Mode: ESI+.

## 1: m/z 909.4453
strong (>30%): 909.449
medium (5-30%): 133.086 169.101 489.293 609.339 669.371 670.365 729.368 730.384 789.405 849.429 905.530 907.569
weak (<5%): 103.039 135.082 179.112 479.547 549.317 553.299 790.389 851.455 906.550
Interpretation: Tentative composition C44H70NaO18+. tR 6.5 min.
Assigned peaks: 909.449 precursor | 849.429 C44H65O16+ (H5NaO2 lost) | 730.384 C38H59NaO12+• | 670.365 C36H55NaO10+• | 669.371 C31H57O15+ | 609.339 C34H50NaO8+ | 549.317 C32H46NaO6+ | 169.101 C13H13+ | 133.086 C6H13O3+ | 103.039 C4H7O3+

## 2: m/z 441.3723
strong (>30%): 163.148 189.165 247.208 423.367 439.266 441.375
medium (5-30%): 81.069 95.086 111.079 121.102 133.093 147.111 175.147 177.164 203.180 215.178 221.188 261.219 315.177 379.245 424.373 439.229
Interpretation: The ion is C30H49O2+. A better scan would help confirm this. tR 6.5 min.

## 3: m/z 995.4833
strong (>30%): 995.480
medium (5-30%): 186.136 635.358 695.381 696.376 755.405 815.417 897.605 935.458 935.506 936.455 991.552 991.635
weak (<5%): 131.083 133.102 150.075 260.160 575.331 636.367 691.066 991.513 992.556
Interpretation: Tentative composition C48H76NaO20+. tR 6.5 min.
Assigned peaks: 995.480 precursor | 935.458 C46H72NaO18+ (C2H4O2 lost) | 815.417 C42H64NaO14+ | 575.331 C34H48NaO6+

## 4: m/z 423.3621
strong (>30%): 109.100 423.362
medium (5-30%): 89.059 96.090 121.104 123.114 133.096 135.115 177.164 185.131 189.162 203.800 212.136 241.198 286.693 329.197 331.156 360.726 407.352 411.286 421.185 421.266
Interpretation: Tentative composition C30H47O+. Much of the strong signal is not assigned to this ion. tR 6.6 min.

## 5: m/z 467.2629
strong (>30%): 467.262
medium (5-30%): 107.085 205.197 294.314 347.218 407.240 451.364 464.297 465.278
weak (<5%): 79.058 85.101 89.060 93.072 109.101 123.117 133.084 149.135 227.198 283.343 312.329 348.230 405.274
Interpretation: Tentative composition C23H40NaO8+. A better scan would help confirm this. tR 6.6 min.

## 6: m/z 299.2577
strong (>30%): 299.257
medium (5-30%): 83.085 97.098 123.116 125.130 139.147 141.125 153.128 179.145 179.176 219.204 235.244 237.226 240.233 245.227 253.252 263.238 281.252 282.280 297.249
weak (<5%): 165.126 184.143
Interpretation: The ion is C18H35O3+. tR 6.6 min.

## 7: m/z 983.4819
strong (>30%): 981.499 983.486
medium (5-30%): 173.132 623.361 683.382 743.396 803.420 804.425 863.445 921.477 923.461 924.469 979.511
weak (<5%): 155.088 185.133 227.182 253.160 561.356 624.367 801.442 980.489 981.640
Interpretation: Tentative composition C47H76NaO20+. tR 6.6 min.
Assigned peaks: 983.486 precursor | 921.477 C46H74NaO17+ (CH2O3 lost) | 863.445 C45H67O16+ | 804.425 C41H65NaO14+• | 743.396 C39H60NaO12+ | 561.356 C34H50NaO5+ | 173.132 C13H17+

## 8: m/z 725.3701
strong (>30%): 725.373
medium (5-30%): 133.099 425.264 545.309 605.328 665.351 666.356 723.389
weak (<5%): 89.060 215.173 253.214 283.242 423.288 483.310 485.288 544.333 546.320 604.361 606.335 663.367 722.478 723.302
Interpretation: Tentative composition C35H58NaO14+. A better scan would help confirm this. tR 6.6 min.
Assigned peaks: 725.373 precursor | 663.367 C34H56NaO11+ (CH2O3 lost) | 545.309 C29H46NaO8+ | 485.288 C27H42NaO6+ | 425.264 C25H38NaO4+ | 423.288 C26H40NaO3+ | 283.242 C21H31+ | 89.060 C4H9O2+

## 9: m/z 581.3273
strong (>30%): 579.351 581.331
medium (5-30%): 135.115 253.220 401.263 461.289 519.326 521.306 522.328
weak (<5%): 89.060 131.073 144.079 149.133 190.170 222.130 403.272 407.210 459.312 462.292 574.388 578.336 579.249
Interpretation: Precursor loses C2H4O2 to 521.306, C6H12O6 to 401.263. By mass alone: 149.133 C11H17+, 89.060 C4H9O2+. tR 6.6 min.

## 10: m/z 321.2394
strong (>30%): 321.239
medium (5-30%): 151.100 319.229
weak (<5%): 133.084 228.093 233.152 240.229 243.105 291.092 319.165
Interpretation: Tentative composition C18H34NaO3+. A better scan would help confirm this. tR 6.7 min.

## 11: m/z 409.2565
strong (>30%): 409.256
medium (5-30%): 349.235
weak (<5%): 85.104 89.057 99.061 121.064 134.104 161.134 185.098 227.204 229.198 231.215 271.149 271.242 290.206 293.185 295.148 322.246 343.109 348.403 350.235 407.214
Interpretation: Tentative composition C21H38NaO6+. A better scan would help confirm this. tR 6.7 min.

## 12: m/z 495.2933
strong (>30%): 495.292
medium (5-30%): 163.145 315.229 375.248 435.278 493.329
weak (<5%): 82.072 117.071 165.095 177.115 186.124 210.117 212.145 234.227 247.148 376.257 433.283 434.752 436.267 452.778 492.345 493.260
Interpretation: Tentative composition C25H44NaO8+. tR 6.7 min.

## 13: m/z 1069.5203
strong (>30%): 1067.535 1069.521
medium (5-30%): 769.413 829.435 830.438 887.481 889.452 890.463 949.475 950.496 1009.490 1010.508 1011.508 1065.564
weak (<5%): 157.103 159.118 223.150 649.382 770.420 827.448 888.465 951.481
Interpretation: Tentative composition C51H82NaO22+. tR 6.7 min.
Assigned peaks: 1069.521 precursor | 1009.490 C49H78NaO20+ (C2H4O2 lost) | 889.452 C45H70NaO16+ | 770.420 C41H63NaO12+•

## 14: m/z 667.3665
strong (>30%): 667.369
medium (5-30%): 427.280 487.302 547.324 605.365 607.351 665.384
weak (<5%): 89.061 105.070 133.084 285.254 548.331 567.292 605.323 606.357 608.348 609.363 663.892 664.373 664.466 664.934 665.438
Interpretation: Precursor loses C6H12O6 to 487.302. By mass alone: 105.070 C8H9+. tR 6.7 min.

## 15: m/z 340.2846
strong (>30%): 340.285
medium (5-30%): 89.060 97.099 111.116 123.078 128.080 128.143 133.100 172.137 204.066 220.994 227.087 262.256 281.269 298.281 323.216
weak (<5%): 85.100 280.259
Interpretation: Tentative composition C20H38NO3+. tR 6.7 min.

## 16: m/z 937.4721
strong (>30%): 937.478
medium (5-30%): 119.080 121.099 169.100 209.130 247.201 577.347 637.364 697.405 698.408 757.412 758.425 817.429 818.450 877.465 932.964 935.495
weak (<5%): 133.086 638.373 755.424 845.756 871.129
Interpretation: Tentative composition C46H74NaO18+. A better scan would help confirm this. tR 6.7 min.
Assigned peaks: 937.478 precursor | 817.429 C42H66NaO14+ | 757.412 C40H62NaO12+ | 755.424 C39H63O14+ | 637.364 C27H57O16+ | 577.347 C34H50NaO6+ | 169.100 C13H13+ | 133.086 C6H13O3+

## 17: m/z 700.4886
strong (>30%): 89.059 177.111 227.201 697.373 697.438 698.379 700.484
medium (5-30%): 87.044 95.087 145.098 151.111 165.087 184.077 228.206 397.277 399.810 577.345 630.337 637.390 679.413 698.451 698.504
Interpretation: Tentative composition C34H70NO13+. A better scan would help confirm this. tR 6.7 min.

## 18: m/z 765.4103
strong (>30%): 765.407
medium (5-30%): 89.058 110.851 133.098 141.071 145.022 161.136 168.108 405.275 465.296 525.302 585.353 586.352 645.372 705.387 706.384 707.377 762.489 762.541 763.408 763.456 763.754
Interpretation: Precursor loses C2H4O2 to 705.387. tR 6.7 min.

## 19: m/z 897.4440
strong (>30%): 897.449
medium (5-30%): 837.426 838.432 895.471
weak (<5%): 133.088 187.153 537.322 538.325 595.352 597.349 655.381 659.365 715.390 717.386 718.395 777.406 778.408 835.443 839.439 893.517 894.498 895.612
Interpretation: Tentative composition C43H70NaO18+. A better scan would help confirm this. tR 6.7 min.

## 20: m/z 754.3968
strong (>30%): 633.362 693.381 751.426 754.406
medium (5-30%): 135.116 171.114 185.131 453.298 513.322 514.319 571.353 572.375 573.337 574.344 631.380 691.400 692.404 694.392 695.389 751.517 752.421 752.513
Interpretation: By mass alone: 135.116 C10H15+. tR 6.8 min.

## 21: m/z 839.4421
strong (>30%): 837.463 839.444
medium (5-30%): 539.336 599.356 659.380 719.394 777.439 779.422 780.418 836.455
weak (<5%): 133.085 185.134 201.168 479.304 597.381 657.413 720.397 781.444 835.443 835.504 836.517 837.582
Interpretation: Tentative composition C41H68NaO16+. A better scan would help confirm this. tR 6.8 min.

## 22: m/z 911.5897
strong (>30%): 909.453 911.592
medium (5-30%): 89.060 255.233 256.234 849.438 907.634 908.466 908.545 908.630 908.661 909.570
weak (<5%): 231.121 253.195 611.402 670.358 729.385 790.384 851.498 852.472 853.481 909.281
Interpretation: Tentative composition C62H80NaO4+. This ion alone may not settle the call. tR 6.8 min.

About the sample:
Organism or sample type: Homo sapiens
MS platform: maXis
Study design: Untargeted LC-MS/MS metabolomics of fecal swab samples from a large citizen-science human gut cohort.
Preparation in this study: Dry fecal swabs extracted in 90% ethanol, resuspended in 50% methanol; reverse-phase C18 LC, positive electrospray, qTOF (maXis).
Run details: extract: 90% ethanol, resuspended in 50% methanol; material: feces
Dataset: AmericanGut3K dataset
Keywords: Fecal
